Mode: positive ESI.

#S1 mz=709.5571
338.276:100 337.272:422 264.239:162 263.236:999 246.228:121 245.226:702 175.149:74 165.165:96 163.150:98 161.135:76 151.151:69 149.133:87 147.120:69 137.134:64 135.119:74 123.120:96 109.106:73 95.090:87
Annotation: Best ion formula, uncertain: C42H77O8+. A better scan would help confirm this. Confidence 0.74. RT 472 s.
Assigned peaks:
m/z 149.133 C11H17+
m/z 165.165 C12H21+
m/z 175.149 C13H19+
m/z 245.226 C18H29+
m/z 263.236 C18H31O+

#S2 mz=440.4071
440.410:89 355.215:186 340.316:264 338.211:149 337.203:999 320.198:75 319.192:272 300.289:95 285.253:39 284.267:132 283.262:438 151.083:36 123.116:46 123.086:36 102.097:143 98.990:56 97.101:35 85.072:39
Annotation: Composition C27H54NO3+; not identified further. A better scan would help confirm this. Some main peaks are unassigned, so the spectrum may be mixed. RT 481 s.

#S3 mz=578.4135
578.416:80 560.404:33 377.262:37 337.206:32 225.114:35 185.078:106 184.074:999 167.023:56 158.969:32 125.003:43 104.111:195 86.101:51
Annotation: Tentatively CCCCCCCCC=CCCCCCCCCCCCC(=O)OCC(CO)OP(=O)([O-])OCC[N+](C)(C)C or a related isomer (C30H60NO7P, [M+H]+). Likely class: Glycerophospholipids. A better scan would help confirm this. Confidence 0.51. RT 483 s.
Assigned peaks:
m/z 184.074 C5H15NO4P+
m/z 578.416 precursor

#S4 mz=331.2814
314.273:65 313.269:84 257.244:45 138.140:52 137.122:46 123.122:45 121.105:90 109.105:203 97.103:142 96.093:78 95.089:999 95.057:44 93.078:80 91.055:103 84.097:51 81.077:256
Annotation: Composition C19H39O4+; not identified further. Some main peaks are unassigned, so the spectrum may be mixed. RT 486 s.

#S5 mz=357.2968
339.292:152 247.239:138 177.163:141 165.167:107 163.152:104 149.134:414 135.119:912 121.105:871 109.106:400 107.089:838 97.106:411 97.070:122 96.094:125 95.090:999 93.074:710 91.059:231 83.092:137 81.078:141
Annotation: Composition C21H41O4+; not identified further. Some main peaks are unassigned, so the spectrum may be mixed. RT 496 s.

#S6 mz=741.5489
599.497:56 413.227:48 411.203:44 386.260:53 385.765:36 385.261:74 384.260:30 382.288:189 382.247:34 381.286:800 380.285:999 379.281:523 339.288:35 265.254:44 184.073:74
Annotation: Best ion formula, uncertain: C41H78N2O7P+. This ion alone may not settle the call. RT 499 s.

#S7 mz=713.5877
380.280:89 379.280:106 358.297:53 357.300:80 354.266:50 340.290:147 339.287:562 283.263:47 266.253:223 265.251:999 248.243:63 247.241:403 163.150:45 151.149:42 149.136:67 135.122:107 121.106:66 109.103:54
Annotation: Composition C42H81O8+; not identified further. A better scan would help confirm this. RT 503 s.

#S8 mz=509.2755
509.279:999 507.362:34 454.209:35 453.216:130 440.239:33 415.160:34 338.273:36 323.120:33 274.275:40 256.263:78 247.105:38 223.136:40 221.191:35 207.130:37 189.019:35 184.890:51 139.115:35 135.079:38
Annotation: Best ion formula, uncertain: C29H43NaO4P+. This ion alone may not settle the call. RT 526 s.

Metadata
Species: Mus musculus
Acquired on: maXis 4G
Run details: treatment: PLT bile acid gavage; material: stomach; extract: methanol-water (7:3)
Project: Bile acids gavage experiment
Tags: bile acids, mice
MassIVE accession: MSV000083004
